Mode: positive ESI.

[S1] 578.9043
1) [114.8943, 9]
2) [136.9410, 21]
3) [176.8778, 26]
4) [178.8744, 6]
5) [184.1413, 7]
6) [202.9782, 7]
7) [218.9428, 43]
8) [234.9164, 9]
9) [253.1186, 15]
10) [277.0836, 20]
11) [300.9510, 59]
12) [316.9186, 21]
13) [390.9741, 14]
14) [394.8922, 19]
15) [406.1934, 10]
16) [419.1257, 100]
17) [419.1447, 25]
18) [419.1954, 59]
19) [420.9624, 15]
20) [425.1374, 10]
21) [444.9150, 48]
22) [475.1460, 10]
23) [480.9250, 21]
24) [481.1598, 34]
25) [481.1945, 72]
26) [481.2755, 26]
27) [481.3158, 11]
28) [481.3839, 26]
Reads as inorganic or metal-containing ion. A better scan would help confirm this. Eluted at 0.5 min.

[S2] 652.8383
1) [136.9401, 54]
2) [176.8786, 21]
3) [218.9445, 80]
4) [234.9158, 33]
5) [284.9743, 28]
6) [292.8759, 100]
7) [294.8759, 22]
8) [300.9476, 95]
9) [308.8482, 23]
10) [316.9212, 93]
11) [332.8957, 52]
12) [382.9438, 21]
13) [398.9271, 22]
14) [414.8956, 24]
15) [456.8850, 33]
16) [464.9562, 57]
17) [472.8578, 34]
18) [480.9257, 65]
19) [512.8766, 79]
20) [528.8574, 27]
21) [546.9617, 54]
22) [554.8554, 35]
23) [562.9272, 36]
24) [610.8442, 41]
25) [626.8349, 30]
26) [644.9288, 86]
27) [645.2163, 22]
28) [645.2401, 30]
Reads as inorganic or metal-containing ion. Eluted at 0.4 min.

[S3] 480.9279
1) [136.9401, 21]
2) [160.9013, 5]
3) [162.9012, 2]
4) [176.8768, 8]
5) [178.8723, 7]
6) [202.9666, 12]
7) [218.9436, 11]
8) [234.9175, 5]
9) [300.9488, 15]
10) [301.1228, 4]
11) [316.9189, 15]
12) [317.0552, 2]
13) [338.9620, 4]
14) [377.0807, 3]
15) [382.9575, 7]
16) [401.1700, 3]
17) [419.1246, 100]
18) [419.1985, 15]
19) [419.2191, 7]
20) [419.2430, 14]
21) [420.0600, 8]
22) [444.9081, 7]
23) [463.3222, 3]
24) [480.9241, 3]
Reads as inorganic or metal-containing ion. Eluted at 0.5 min.

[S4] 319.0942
1) [94.9310, 3]
2) [136.9388, 11]
3) [138.9390, 14]
4) [160.8979, 7]
5) [176.8763, 3]
6) [176.9334, 2]
7) [199.1115, 3]
8) [220.9413, 7]
9) [221.0450, 2]
10) [237.1590, 6]
11) [242.1734, 2]
12) [274.9084, 9]
13) [277.0833, 79] <C16H14NaO3+ (loss of C2H2O)>
14) [277.1266, 2]
15) [277.1815, 10]
16) [302.1934, 2]
17) [319.0938, 100] <C18H16NaO4+ precursor>
Best ion formula, uncertain: C18H16NaO4+. Eluted at 0.5 min.

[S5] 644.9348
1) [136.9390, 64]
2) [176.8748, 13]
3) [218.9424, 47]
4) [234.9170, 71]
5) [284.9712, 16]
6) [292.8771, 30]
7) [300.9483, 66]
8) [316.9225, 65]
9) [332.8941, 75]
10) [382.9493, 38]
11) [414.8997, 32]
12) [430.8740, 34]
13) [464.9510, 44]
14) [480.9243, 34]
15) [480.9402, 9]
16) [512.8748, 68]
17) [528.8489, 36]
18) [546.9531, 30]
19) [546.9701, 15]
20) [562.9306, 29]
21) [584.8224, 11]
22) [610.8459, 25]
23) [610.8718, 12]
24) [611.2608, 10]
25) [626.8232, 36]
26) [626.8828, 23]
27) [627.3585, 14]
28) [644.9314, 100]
Reads as inorganic or metal-containing ion. Eluted at 0.4 min.

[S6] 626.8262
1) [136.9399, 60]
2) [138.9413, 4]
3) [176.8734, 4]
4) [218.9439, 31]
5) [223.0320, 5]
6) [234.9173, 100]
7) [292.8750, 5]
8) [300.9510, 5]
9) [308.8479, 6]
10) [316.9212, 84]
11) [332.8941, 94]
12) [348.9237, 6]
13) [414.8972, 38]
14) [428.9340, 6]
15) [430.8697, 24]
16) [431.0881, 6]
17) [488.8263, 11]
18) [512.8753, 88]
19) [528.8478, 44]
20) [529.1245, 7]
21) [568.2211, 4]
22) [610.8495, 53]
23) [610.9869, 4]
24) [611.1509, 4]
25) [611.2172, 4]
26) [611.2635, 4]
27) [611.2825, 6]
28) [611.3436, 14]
Reads as inorganic or metal-containing ion. Eluted at 0.4 min.

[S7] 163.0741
1) [51.0272, 10]
2) [51.0355, 10]
3) [53.0409, 35]
4) [53.0462, 7]
5) [53.0591, 20]
6) [77.0397, 16] <C6H5+ (loss of C4H6O2)>
7) [81.0355, 4]
8) [105.0349, 71] <C7H5O+ (loss of C3H6O)>
9) [117.0695, 20] <C9H9+ (loss of CH2O2)>
10) [145.0613, 17]
11) [163.0766, 100] <C10H11O2+ precursor>
Best ion formula, uncertain: C10H11O2+. Possibly formed in the source. Eluted at 0.5 min.

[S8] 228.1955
1) [55.0564, 23]
2) [57.0708, 5] <C4H9+>
3) [67.0551, 23] <C5H7+>
4) [69.0711, 9] <C5H9+>
5) [81.0696, 15] <C6H9+>
6) [83.0869, 12] <C6H11+>
7) [91.0577, 5]
8) [93.0707, 10] <C7H9+>
9) [95.0876, 30]
10) [97.1016, 4] <C7H13+>
11) [105.0322, 7]
12) [109.1017, 16] <C8H13+>
13) [111.0827, 4]
14) [119.0836, 11]
15) [121.1020, 5] <C9H13+>
16) [123.1174, 4] <C9H15+>
17) [129.0912, 5] <C7H13O2+ (loss of C6H13N)>
18) [131.0866, 3]
19) [133.1032, 12]
20) [135.1177, 8] <C10H15+ (loss of C3H11NO2)>
21) [147.1175, 9] <C11H15+ (loss of C2H11NO2)>
22) [149.1326, 4] <C11H17+ (loss of C2H9NO2)>
23) [151.1481, 6] <C11H19+ (loss of C2H7NO2)>
24) [175.1485, 39] <C13H19+ (loss of 2 H2O + NH3)>
25) [193.1585, 33] <C13H21O+ (loss of H2O + NH3)>
26) [210.1849, 5] <C13H24NO+ (loss of H2O)>
27) [211.1715, 24]
28) [228.1960, 100] <C13H26NO2+ precursor>
The ion is C13H26NO2+. Class: Fatty Acyls. A better scan would help confirm this. Eluted at 0.5 min.

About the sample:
Source: Mus musculus
Study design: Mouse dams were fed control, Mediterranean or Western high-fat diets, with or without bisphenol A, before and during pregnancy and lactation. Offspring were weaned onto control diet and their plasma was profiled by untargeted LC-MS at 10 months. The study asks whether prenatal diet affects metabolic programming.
Time: 10 months
Treatment: maternal Mediterranean high-fat diet, no BPA
Material: plasma
Project: Metabolomics Workbench ST000670 - GNPS - Exposure to high fat diets and bisphenol
MassIVE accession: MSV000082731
